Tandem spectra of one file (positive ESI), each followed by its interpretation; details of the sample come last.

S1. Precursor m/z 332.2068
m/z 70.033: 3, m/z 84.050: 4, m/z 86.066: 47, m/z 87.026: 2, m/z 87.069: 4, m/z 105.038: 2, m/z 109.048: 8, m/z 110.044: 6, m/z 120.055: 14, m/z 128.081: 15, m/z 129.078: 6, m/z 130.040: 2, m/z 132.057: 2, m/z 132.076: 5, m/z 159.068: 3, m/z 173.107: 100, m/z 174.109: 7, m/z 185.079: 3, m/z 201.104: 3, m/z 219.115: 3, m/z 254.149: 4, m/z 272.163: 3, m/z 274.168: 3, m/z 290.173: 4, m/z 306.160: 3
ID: Low-mass fragments fit 173.107 C11H13N2+, 128.081 C5H10N3O+. No confident formula. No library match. tR 2.7 min.

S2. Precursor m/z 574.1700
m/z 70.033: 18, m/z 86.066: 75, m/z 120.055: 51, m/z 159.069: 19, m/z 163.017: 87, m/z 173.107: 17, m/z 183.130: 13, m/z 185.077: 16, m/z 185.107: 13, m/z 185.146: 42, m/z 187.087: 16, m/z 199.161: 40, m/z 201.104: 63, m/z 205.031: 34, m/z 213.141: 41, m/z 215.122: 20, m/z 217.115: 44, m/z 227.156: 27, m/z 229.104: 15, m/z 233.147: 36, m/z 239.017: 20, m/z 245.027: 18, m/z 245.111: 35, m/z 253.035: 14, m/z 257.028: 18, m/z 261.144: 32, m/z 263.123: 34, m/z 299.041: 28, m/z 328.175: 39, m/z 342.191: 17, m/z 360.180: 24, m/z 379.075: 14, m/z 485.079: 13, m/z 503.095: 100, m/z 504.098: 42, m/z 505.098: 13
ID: Low-mass fragments fit 173.107 C11H13N2+. No confident formula. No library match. tR 3.2 min.

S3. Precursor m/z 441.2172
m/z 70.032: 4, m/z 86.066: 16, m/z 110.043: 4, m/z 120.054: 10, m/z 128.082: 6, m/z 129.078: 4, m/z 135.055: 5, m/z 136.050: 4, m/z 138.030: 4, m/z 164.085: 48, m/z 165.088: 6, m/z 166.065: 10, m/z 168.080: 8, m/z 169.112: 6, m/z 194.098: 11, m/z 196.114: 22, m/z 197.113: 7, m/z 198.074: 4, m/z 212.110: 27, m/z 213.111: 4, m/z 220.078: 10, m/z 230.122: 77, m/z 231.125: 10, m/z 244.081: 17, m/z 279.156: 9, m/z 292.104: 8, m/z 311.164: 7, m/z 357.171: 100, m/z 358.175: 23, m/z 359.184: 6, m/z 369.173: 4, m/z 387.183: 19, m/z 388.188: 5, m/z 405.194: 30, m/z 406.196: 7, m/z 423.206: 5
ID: Precursor loses 2 H2O to 405.194, 3 H2O to 387.183. Low-mass fragments fit 128.082 C5H10N3O+. Tentative formulas, best first: C20H33N4O5S+ (score 0.13, explains 84%). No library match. tR 2.7 min.

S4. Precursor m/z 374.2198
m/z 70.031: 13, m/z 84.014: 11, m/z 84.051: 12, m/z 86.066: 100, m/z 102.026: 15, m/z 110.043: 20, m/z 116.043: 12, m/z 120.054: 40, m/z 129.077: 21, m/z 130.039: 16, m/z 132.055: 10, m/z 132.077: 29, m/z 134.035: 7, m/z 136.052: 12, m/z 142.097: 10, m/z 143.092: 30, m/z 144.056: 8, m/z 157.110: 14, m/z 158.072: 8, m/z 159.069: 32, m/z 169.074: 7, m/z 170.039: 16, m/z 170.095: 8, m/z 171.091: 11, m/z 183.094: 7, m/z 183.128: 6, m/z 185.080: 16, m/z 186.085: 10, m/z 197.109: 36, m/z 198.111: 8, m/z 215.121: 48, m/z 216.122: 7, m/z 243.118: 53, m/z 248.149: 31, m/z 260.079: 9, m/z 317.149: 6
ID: Low-mass fragments fit 171.091 C11H11N2+, 143.092 C5H11N4O+, 142.097 C6H12N3O+, 132.055 C7H6N3+. No confident formula. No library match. tR 2.9 min.

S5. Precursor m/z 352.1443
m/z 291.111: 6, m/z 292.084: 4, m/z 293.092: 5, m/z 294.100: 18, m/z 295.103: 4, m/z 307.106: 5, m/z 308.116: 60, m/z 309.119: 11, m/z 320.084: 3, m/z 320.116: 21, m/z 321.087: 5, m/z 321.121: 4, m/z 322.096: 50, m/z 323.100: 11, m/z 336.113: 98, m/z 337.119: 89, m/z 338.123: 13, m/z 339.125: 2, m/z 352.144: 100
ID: Precursor loses CH4O to 320.116. Tentative formulas, best first: C14H26NO7S+ (score 0.21, explains 67%). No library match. tR 3.4 min.

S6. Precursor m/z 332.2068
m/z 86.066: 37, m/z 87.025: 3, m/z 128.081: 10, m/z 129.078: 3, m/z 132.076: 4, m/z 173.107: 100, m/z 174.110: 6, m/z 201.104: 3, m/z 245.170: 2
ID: Low-mass fragments fit 173.107 C11H13N2+, 128.081 C5H10N3O+. No confident formula. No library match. tR 2.8 min.

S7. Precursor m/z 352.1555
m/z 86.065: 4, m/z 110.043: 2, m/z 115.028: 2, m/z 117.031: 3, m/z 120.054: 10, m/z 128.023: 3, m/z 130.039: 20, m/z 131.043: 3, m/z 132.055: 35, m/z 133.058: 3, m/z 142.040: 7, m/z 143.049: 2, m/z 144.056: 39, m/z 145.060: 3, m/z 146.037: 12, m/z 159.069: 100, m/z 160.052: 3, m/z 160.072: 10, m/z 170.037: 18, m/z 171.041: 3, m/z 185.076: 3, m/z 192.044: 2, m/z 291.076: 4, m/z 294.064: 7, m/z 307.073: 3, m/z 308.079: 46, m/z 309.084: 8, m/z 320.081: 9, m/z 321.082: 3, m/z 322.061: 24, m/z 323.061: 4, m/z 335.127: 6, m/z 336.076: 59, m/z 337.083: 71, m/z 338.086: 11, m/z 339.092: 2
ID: Low-mass fragments fit 132.055 C7H6N3+, 130.039 C7H4N3+. No confident formula. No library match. tR 3.0 min.

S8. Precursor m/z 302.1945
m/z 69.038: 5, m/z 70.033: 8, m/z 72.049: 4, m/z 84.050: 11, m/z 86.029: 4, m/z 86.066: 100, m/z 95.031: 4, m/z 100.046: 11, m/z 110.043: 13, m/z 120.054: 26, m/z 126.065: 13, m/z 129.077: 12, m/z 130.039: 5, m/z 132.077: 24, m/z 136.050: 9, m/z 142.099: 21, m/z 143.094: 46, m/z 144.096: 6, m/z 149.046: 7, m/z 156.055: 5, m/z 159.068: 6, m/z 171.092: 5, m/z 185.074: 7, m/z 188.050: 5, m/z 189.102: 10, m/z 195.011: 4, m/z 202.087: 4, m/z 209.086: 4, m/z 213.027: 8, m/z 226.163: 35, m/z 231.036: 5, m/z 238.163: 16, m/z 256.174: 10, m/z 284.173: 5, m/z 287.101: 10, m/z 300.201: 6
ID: Low-mass fragments fit 126.065 C5H8N3O+. No confident formula. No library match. tR 2.8 min.

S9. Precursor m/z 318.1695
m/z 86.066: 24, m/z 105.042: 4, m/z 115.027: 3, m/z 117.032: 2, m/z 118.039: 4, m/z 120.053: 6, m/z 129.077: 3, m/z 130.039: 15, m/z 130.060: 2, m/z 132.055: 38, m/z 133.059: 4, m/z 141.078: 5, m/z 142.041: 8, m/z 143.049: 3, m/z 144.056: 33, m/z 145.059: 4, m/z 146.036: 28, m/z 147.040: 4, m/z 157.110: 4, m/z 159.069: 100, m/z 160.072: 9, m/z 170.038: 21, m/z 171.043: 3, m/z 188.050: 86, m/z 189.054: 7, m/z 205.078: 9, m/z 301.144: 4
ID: Tentative composition C18H24NO4+. This scan alone may not settle the call. Much of the strong signal is not assigned to this ion. tR 2.8 min.

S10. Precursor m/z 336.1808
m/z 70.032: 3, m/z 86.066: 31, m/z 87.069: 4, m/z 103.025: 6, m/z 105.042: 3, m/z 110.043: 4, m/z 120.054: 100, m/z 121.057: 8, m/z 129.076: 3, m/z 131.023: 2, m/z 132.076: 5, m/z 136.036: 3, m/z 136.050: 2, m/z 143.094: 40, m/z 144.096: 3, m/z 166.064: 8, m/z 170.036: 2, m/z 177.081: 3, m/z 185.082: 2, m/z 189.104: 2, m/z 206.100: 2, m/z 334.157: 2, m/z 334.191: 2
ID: Tentative composition C18H26NO5+. Another ion of the same compound would help confirm this. Much of the strong signal is not assigned to this ion. tR 3.0 min.

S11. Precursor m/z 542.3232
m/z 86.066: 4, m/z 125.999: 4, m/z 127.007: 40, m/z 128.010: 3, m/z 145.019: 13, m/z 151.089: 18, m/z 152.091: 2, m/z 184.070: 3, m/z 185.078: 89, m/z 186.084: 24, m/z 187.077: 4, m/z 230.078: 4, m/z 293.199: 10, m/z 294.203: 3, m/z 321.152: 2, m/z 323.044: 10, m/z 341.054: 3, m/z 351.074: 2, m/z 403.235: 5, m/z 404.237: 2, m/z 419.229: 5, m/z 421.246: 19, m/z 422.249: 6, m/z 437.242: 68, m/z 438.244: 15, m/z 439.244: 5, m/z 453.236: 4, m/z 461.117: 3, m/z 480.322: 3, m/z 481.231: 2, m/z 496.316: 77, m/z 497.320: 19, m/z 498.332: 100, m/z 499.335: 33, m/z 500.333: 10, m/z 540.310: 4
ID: Precursor loses CO2 to 498.332, CH2O2 to 496.316. No confident formula. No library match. tR 3.4 min.

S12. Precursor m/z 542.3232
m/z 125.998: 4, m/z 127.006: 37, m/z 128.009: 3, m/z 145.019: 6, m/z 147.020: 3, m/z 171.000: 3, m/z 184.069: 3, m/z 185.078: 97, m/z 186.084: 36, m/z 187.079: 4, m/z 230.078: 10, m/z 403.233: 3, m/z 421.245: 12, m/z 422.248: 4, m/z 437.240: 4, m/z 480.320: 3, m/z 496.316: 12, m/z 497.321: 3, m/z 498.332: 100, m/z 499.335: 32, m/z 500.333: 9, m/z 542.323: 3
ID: Precursor loses CO2 to 498.332, CH2O2 to 496.316. No confident formula. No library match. tR 3.3 min.

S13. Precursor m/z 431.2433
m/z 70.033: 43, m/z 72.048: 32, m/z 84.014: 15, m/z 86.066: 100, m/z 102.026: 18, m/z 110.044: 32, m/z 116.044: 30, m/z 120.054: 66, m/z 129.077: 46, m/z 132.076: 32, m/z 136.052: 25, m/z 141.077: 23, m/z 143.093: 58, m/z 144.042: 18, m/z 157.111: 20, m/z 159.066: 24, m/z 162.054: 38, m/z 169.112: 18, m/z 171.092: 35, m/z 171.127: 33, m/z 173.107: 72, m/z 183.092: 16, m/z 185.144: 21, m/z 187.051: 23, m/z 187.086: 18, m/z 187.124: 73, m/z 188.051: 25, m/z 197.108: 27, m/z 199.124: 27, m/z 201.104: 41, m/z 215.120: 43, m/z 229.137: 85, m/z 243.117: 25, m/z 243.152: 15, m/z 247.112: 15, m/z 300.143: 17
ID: Low-mass fragments fit 173.107 C11H13N2+, 171.092 C11H11N2+. No confident formula. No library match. tR 2.7 min.

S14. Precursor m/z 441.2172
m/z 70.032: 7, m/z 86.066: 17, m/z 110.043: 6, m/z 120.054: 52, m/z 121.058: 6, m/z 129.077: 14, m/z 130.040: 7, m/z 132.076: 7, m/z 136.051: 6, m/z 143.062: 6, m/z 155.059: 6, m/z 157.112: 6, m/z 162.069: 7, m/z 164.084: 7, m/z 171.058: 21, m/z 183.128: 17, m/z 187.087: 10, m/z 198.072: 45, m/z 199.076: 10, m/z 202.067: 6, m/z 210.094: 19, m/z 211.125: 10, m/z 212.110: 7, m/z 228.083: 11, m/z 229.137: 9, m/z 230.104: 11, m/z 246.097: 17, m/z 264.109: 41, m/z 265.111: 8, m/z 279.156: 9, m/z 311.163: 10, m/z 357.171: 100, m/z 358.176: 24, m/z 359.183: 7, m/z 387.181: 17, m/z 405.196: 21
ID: Precursor loses 2 H2O to 405.196. Low-mass fragments fit 130.040 C7H4N3+. No confident formula. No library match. tR 2.8 min.

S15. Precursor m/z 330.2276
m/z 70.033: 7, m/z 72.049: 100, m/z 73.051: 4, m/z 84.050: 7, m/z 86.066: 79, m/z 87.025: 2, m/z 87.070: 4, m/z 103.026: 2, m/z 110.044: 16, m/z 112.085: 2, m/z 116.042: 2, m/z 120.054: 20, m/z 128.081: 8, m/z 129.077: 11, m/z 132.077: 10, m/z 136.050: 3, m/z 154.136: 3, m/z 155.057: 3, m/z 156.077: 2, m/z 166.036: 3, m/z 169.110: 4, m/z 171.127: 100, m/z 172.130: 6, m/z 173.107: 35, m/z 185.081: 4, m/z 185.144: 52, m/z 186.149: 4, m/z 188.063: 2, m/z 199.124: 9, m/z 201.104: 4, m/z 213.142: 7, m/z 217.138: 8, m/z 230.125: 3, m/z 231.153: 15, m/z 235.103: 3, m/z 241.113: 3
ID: Tentative composition C17H32NO5+. This scan alone may not settle the call. Much of the strong signal is not assigned to this ion. tR 2.7 min.

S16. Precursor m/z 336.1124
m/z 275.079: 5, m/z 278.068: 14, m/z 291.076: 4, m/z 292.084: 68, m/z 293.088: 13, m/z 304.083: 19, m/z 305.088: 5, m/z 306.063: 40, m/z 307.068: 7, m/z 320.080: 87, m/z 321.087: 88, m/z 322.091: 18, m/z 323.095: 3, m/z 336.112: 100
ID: Tentative formulas, best first: C13H22NO7S+ (score 0.10, explains 57%). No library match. tR 3.5 min.

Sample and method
Species named by the depositors: Several mushrooms species
MS platform: impact HD
This injection: setting: wild collected, mushroom festival, rural; material: mushroom fruiting body tissue; extract: methanol
Data set: Mount Pisgah Mushrooms 2019 Samples
